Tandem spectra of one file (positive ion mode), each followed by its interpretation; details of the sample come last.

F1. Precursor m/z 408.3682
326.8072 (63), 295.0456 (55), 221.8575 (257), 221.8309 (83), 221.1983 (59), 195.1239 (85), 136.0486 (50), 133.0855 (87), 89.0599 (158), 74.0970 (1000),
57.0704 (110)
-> Best ion formula, uncertain: C22H50NO5+. This spectrum alone may not be enough to confirm it. Retention time: 7.6 min.
Peak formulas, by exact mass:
195.1239 C8H19O5+
57.0704 C4H9+

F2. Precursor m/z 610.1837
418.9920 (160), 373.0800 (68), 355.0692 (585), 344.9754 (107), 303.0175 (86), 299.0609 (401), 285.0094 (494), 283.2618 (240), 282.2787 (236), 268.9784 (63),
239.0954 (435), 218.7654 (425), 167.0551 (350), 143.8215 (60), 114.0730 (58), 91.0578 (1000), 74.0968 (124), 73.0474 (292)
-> Likely siloxane background ion. Retention time: 7.6 min.

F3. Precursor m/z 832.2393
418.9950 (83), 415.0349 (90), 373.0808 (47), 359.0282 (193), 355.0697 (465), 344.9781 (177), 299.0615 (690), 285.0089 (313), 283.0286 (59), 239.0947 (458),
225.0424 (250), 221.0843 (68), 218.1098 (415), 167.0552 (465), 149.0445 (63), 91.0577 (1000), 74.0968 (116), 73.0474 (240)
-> Likely siloxane background ion. Retention time: 7.7 min.

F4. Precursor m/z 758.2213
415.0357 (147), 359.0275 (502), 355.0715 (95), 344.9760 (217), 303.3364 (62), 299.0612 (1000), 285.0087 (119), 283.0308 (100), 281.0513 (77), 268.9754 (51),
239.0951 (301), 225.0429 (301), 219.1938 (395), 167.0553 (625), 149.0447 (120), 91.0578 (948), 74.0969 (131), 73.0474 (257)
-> Likely siloxane background ion. Retention time: 7.7 min.

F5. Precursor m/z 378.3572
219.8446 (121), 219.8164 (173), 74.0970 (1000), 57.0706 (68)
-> Best ion formula, uncertain: C21H48NO4+. Retention time: 7.7 min.
Peak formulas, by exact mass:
57.0706 C4H9+

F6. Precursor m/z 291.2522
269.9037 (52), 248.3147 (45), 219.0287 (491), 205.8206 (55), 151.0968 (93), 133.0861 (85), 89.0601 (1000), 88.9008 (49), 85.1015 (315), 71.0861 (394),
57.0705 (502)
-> [M+H]+ of C16H34O4; a weak lead is 2-[2-(2-decoxyethoxy)ethoxy]ethanol, CCCCCCCCCCOCCOCCOCCO or something close to it. Retention time: 7.7 min.
Possible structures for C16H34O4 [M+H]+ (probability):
2-[2-(2-decoxyethoxy)ethoxy]ethanol, CCCCCCCCCCOCCOCCOCCO: 0.41
something else: 0.59
Peak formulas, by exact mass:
151.0968 C6H15O4+
85.1015 C6H13+
71.0861 C5H11+
57.0705 C4H9+

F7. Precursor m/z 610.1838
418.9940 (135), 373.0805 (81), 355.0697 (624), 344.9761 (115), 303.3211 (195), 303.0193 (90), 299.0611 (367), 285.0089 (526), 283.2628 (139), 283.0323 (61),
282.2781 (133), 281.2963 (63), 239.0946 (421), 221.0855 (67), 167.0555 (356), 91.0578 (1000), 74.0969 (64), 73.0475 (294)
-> Likely siloxane background ion. Retention time: 7.7 min.

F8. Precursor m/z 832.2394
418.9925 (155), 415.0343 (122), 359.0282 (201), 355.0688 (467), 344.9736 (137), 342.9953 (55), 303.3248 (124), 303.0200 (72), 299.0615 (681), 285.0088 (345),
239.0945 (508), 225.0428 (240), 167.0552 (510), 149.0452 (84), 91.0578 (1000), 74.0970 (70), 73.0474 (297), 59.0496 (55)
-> Likely siloxane background ion. Retention time: 7.8 min.

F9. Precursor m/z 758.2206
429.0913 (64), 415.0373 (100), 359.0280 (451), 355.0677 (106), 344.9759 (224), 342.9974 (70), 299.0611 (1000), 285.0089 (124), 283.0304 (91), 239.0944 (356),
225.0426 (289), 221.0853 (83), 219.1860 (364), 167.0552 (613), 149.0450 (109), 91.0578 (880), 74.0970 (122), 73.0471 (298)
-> Likely siloxane background ion. Retention time: 7.8 min.

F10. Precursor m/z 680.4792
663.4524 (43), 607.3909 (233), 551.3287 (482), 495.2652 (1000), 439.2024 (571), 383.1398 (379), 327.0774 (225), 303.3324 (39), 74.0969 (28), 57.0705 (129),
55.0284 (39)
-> [M+NH4]+ of C42H63O4P, probably Tris(2,4-di-tert-butylphenyl)phosphate, CC(C)(C)c1ccc(OP(=O)(Oc2ccc(C(C)(C)C)cc2C(C)(C)C)Oc2ccc(C(C)(C)C)cc2C(C)(C)C)c(C(C)(C)C)c1. Retention time: 7.8 min.
Possible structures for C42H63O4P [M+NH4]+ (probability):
Tris(2,4-di-tert-butylphenyl)phosphate, CC(C)(C)c1ccc(OP(=O)(Oc2ccc(C(C)(C)C)cc2C(C)(C)C)Oc2ccc(C(C)(C)C)cc2C(C)(C)C)c(C(C)(C)C)c1: 0.83
something else: 0.17
Peak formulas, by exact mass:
663.4524 C42H64O4P+ (loss of NH3)
607.3909 C38H56O4P+ (loss of C4H11N)
551.3287 C34H48O4P+
495.2652 C30H40O4P+
439.2024 C26H32O4P+
383.1398 C22H24O4P+
327.0774 C18H16O4P+
57.0705 C4H9+ from *C(C)(C)C

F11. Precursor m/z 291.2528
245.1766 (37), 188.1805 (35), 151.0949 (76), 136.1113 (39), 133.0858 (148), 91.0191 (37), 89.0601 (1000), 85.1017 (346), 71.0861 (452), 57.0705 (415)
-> [M+H]+ of C16H34O4; a weak lead is 2-[2-(2-decoxyethoxy)ethoxy]ethanol, CCCCCCCCCCOCCOCCOCCO or something close to it. Likely class: Organooxygen compounds. Retention time: 7.8 min.
Possible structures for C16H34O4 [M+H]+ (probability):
2-[2-(2-decoxyethoxy)ethoxy]ethanol, CCCCCCCCCCOCCOCCOCCO: 0.42
something else: 0.58
Peak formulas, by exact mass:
85.1017 C6H13+
71.0861 C5H11+
57.0705 C4H9+

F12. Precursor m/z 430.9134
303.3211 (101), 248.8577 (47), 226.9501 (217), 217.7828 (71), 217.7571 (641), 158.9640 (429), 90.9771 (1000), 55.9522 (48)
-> Probably not a sample metabolite as such: salt cluster ion, C6H6O12Na7+. Retention time: 7.8 min.

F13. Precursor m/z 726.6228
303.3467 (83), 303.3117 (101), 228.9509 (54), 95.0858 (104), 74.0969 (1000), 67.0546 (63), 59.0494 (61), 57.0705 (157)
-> Candidate ion formulas, none certain: C43H84NO7+ (score 0.88, explains 73%). If right, neutral C43H83NO7, [M+H]+. Assuming C43H84NO7+: fragments: 95.0858 C7H11+, 74.0969 C4H12N+, 67.0546 C5H7+, 59.0494 C3H7O+, 57.0705 C4H9+. Retention time: 7.8 min.

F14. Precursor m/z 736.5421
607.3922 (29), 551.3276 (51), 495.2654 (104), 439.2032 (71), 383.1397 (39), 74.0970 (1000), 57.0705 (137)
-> Small ions: 74.0970 C4H12N+, 57.0705 C4H9+. Retention time: 7.8 min.

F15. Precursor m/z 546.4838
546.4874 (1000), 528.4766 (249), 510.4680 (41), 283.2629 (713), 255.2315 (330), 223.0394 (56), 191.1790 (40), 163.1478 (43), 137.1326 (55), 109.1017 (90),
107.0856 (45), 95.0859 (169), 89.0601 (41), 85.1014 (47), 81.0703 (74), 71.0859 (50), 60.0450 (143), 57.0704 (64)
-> Small ions: 163.1478 C12H19+, 137.1326 C10H17+, 109.1017 C8H13+, 107.0856 C8H11+, 95.0859 C7H11+, 89.0601 C4H9O2+, 85.1014 C6H13+, 81.0703 C6H9+, 71.0859 C5H11+, 60.0450 C2H6NO+, 57.0704 C4H9+. Candidate ion formulas, none certain: C30H64N3O5+ (score 0.15, explains 94%). Retention time: 7.8 min.

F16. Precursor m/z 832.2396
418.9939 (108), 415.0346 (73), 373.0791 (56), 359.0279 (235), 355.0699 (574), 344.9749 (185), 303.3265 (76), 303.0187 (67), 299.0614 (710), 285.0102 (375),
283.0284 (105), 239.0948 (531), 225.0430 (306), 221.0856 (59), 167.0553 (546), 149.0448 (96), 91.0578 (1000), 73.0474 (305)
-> Likely siloxane background ion. Retention time: 7.9 min.

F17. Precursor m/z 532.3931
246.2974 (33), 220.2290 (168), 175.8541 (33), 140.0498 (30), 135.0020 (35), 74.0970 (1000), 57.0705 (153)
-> Best ion formula, uncertain: C32H55NO3P+. A better scan would help confirm this. Retention time: 7.9 min.
Peak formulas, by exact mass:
57.0705 C4H9+

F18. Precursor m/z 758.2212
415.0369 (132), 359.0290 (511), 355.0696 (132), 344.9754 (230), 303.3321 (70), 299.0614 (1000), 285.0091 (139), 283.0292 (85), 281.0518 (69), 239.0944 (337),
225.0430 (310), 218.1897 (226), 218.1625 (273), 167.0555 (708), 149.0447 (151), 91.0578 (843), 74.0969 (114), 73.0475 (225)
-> Likely siloxane background ion. Retention time: 7.9 min.

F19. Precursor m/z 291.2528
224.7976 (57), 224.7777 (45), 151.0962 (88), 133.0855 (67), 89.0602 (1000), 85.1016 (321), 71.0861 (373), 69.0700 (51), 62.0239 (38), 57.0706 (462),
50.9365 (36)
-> [M+H]+ of C16H34O4; a weak lead is 2-[2-(2-decoxyethoxy)ethoxy]ethanol, CCCCCCCCCCOCCOCCOCCO or something close to it. Retention time: 7.9 min.
Possible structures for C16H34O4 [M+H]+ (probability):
2-[2-(2-decoxyethoxy)ethoxy]ethanol, CCCCCCCCCCOCCOCCOCCO: 0.42
something else: 0.58
Peak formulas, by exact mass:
151.0962 C6H15O4+
85.1016 C6H13+
71.0861 C5H11+
69.0700 C5H9+
57.0706 C4H9+

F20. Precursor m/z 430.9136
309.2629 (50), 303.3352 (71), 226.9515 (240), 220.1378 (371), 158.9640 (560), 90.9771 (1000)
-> Probably not a sample metabolite as such: salt cluster ion, C6H6O12Na7+. Retention time: 7.9 min.

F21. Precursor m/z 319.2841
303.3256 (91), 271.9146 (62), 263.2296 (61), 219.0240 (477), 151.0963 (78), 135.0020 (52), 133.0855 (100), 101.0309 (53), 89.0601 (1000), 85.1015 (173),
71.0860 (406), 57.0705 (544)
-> [M+H]+ of C18H38O4; probably Triethylene Glycol Monododecyl Ether, CCCCCCCCCCCCOCCOCCOCCO or a near isomer. Retention time: 7.9 min.
Possible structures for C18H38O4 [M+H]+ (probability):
Triethylene Glycol Monododecyl Ether, CCCCCCCCCCCCOCCOCCOCCO: 0.75
something else: 0.25
Peak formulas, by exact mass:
151.0963 C6H15O4+
85.1015 C6H13+
71.0860 C5H11+
57.0705 C4H9+

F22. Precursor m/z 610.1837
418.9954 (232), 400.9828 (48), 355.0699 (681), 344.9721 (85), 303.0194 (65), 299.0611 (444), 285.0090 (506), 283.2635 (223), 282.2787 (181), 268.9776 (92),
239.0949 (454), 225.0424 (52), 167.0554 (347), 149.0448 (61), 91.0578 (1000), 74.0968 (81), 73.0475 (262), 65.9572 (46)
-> Likely siloxane background ion. Retention time: 7.9 min.

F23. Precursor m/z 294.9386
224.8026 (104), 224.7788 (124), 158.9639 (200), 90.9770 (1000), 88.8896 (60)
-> Likely inorganic or metal-containing ion. Retention time: 7.9 min.

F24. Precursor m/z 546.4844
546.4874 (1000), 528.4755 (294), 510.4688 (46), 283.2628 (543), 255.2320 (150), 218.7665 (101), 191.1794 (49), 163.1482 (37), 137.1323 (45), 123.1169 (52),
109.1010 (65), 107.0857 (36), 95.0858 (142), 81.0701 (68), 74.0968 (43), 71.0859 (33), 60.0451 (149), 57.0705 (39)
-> Neutral losses: H2O to 528.4755. Small ions: 163.1482 C12H19+, 137.1323 C10H17+, 123.1169 C9H15+, 109.1010 C8H13+, 107.0857 C8H11+, 95.0858 C7H11+, 81.0701 C6H9+, 74.0968 C4H12N+, 71.0859 C5H11+, 60.0451 C2H6NO+, 57.0705 C4H9+. Candidate ion formulas, none certain: C33H65NNaO3+ (score 0.10, explains 88%). Retention time: 7.9 min.

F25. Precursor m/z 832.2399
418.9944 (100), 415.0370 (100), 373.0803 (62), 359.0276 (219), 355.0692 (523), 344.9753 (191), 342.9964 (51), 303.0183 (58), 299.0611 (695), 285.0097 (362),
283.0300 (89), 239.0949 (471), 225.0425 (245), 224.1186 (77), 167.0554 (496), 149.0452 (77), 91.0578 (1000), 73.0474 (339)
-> Likely siloxane background ion. Retention time: 7.9 min.

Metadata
Acquired on: Q Exactive HF
Run type: blank
Method: Q Exactive HF
Study: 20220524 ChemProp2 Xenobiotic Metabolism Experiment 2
